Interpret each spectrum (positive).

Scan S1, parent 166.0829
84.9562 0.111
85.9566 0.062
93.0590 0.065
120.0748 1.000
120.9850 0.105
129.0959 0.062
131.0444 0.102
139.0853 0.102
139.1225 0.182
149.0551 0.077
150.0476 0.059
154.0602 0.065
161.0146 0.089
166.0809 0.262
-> Losses from the precursor: H2O + NH3 to 131.0444. RT = 2.9 min

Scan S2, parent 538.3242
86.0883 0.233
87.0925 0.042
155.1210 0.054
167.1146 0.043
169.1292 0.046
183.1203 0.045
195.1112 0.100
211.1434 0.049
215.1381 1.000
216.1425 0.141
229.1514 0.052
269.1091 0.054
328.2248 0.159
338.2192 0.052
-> Tentative composition C26H44N5O7+. RT = 2.8 min.
Assigned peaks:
167.1146 C4H15N4O3+
195.1112 C10H15N2O2+
211.1434 C11H19N2O2+
215.1381 C10H19N2O3+
269.1091 C7H17N4O7+

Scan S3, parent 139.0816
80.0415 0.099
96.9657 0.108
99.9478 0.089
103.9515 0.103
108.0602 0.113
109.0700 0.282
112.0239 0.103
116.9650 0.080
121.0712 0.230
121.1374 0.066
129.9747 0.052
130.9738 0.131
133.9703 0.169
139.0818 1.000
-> Losses from the precursor: H2O to 121.0712, CH2O to 109.0700. RT = 10.8 min

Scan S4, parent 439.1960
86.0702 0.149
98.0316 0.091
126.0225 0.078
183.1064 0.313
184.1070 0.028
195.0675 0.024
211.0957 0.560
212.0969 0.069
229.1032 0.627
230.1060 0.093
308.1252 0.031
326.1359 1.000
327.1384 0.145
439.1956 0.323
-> Ion C21H28N4NaO5+, likely [M+Na]+ of C21H28N4O5; structure open. This ion alone may not settle the call. RT = 2.6 min.
Assigned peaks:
86.0702 C3H8N3+
229.1032 C9H18NaO5+
439.1956 precursor

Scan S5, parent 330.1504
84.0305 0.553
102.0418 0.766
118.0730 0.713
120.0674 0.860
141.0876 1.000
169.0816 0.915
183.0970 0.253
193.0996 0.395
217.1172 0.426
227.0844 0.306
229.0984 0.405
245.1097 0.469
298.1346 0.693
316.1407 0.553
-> Unassigned. RT = 2.6 min

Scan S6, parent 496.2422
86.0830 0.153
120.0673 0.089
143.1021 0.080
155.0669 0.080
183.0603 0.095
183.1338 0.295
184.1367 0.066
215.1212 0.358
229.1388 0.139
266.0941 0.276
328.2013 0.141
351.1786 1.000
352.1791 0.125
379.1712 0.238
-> Tentative composition C25H35N3NaO6+. This ion alone may not settle the call. RT = 2.6 min.
Assigned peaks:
183.0603 C4H11N2O6+

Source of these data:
Source given for the study: Homo sapiens
Acquired on: maXis
Material: culture supernatant
Setting: aerobic
Medium: tryptic soy broth
Strain: Staphylococcus epidermidis E13A
Extract: SPE, 100% methanol elution
Method: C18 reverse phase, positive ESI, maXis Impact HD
Data set: HMP cultures full set
Tags: bacteria, cultures, gut
Repository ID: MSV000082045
